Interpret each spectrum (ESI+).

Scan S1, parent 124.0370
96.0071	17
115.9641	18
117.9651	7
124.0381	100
Best ion formula, uncertain: C4H7NNaO2+. This scan alone may not settle the call. tR 7.0 min.

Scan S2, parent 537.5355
82.9463	2
87.0167	1
119.0847	2
139.0780	2
154.1177	2
183.0970	1
220.0836	2
251.1299	2
271.2601	1
281.2955	35	C18H37N2+
282.2347	1
282.2784	77	C18H36NO+
283.2815	22
283.3188	5
284.2813	3
289.0084	2
299.3069	100	C18H39N2O+
300.3127	12
301.3195	4
311.1397	1
353.2466	2
394.8314	2
395.1526	1
401.1691	1
438.8535	1
461.2813	1
473.2733	2
476.1130	2
477.0541	2
495.9432	1
497.2002	2
519.5263	4
520.5157	2
521.5386	1
535.2514	2
537.5347	91	C34H69N2O2+ precursor
[M+H]+ of C34H68N2O2; a weak lead is N-[2-(hexadecanoylamino)ethyl]hexadecanamide, CCCCCCCCCCCCCCCC(=O)NCCNC(=O)CCCCCCCCCCCCCCC or something close to it. Confidence 0.65. tR 7.5 min.
Ranked candidates for C34H68N2O2 [M+H]+: N-[2-(hexadecanoylamino)ethyl]hexadecanamide, CCCCCCCCCCCCCCCC(=O)NCCNC(=O)CCCCCCCCCCCCCCC, p=0.65 | not listed, p=0.35

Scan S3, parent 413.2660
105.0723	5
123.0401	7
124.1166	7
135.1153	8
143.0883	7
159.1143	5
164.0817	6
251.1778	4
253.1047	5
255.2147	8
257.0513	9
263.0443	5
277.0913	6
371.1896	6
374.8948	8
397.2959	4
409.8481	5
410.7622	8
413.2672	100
Best ion formula, uncertain: C24H38NaO4+. This scan alone may not settle the call. tR 3.9 min.

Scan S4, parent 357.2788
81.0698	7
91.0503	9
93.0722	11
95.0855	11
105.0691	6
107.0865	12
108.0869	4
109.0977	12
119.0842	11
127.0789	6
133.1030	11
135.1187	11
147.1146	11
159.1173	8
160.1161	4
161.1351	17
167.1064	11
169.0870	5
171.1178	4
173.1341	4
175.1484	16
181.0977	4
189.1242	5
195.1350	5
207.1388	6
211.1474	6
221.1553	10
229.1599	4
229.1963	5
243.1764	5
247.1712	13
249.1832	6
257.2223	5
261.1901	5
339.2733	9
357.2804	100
The ion is C24H37O2+. tR 3.8 min.

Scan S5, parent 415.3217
79.0525	2
95.0846	3
105.0684	6
107.0872	4
117.0699	3
144.0760	3
144.1224	3
145.1121	3
157.0981	3
161.1362	4
174.9968	3
186.1312	3
187.1493	3
189.0101	2
189.1633	4	C14H21+
199.1470	10	C15H19+
213.1694	6
221.1543	6	C14H21O2+
223.1574	5
235.1662	4
239.1809	10
241.1908	4
253.1817	4
254.2050	4
259.1426	3
266.1735	3
284.2427	3
302.2199	2
312.9966	3
371.1014	4
395.2960	3
396.3152	3
397.3092	100	C27H41O2+
398.3149	27
413.3084	6
415.3226	17	C27H43O3+ precursor
The ion is C27H43O3+. This scan alone may not settle the call. Confidence 0.96. tR 4.3 min.

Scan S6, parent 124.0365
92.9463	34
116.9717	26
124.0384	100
Best ion formula, uncertain: C4H7NNaO2+. This scan alone may not settle the call. tR 7.0 min.

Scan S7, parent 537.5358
95.0477	2
160.9771	2
177.1319	2
178.0826	2
197.1768	1
247.2449	1
251.1904	2
254.2460	3
255.1584	3
258.2744	2
268.0551	1
281.2490	2
281.2970	13
282.2793	100	C18H36NO+
283.2425	2
283.2846	16
295.1114	2
299.3063	67	C18H39N2O+
300.3131	15
302.9885	1
307.1080	2
309.3247	2
310.2800	1
337.1021	2
338.1248	2
347.0790	1
349.0451	2
399.1816	1
404.2921	2
410.2045	2
420.2372	1
519.5068	1
521.5506	1
534.4513	2
535.2374	2
537.5328	41	C34H69N2O2+ precursor
[M+H]+ of C34H68N2O2; a weak lead is N-[2-(hexadecanoylamino)ethyl]hexadecanamide, CCCCCCCCCCCCCCCC(=O)NCCNC(=O)CCCCCCCCCCCCCCC or something close to it. Likely class: Fatty Acyls. Confidence 0.65. tR 7.5 min.
Ranked candidates for C34H68N2O2 [M+H]+: N-[2-(hexadecanoylamino)ethyl]hexadecanamide, CCCCCCCCCCCCCCCC(=O)NCCNC(=O)CCCCCCCCCCCCCCC, p=0.65 | not listed, p=0.35

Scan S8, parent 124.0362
84.0446	23	C4H6NO+
112.0347	12
124.0382	100	C4H7NNaO2+ precursor
Best ion formula, uncertain: C4H7NNaO2+. This scan alone may not settle the call. Confidence 0.72. tR 7.2 min.

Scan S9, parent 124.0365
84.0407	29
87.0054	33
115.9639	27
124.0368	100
Best ion formula, uncertain: C4H7NNaO2+. This scan alone may not settle the call. tR 7.3 min.

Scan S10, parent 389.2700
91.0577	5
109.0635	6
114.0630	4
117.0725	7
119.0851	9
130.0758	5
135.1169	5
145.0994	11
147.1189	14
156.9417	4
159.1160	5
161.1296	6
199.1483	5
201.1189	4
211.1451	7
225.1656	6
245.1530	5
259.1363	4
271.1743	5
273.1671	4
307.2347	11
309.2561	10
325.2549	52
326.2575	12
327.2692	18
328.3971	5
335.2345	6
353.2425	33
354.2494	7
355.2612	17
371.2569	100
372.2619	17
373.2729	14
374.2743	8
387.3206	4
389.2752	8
Best ion formula, uncertain: C24H37O4+. This scan alone may not settle the call. tR 3.9 min.

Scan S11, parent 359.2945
81.0732	5
93.0698	4	C7H9+
95.0850	10	C7H11+
109.1004	12	C8H13+
119.0847	7	C9H11+
121.1028	9
123.1149	5
135.1175	19	C10H15+
145.0998	5
149.1342	19
151.1121	4	C10H15O+
157.1031	4
163.1476	15	C12H19+
169.1184	4
177.1328	5
177.1570	4
189.1657	8
192.1846	5
195.1391	22	C12H19O2+
201.1634	4	C15H21+
203.1756	6
205.1973	4
209.1528	11	C13H21O2+
213.0584	4
217.1979	6
223.1634	4
232.2169	4	C17H28+•
235.1698	6	C15H23O2+
249.1857	11	C16H25O2+
263.2001	9	C17H27O2+
277.2181	5
323.2760	7
324.2704	5
341.2855	16	C24H37O+
342.2902	5
359.2963	100	C24H39O2+ precursor
[M+H-H2O]+ of C24H40O3; a weak lead is Lithocholic acid, CC(CCC(=O)O)C1CCC2C3CCC4CC(O)CCC4(C)C3CCC12C or something close to it. Likely class: Steroids and steroid derivatives. Confidence 0.65. tR 5.2 min.
Ranked candidates for C24H40O3 [M+H-H2O]+: Lithocholic acid, CC(CCC(=O)O)C1CCC2C3CCC4CC(O)CCC4(C)C3CCC12C, p=0.25 | CC(CCC(=O)O)C1CCC2C3CCC4(O)CCCCC4(C)C3CCC12C, p=0.04 | CC(CCC(=O)O)C1CCC2C3CCC4CCCC(O)C4(C)C3CCC12C, p=0.04 | not listed, p=0.67

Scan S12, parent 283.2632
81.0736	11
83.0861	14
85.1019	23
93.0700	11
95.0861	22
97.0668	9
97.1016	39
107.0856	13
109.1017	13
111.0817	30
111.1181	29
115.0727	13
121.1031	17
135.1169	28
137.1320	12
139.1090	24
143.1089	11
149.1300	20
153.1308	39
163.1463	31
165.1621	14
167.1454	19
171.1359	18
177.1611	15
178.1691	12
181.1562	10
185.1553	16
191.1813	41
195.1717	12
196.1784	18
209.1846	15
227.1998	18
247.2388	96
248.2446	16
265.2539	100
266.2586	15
Ion C18H35O2+, likely [M+H]+ of C18H34O2; structure open. tR 5.4 min.

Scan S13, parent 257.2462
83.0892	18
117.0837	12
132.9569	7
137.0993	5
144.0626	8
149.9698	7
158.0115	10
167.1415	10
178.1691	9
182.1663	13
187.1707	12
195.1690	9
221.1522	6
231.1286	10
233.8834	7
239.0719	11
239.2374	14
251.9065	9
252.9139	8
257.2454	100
Best ion formula, uncertain: C16H33O2+. This scan alone may not settle the call. tR 6.8 min.

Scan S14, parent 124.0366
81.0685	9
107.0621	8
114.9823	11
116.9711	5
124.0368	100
Best ion formula, uncertain: C4H7NNaO2+. This scan alone may not settle the call. tR 7.3 min.

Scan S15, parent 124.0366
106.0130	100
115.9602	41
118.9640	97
Best ion formula, uncertain: C4H7NNaO2+. This scan alone may not settle the call. tR 7.0 min.
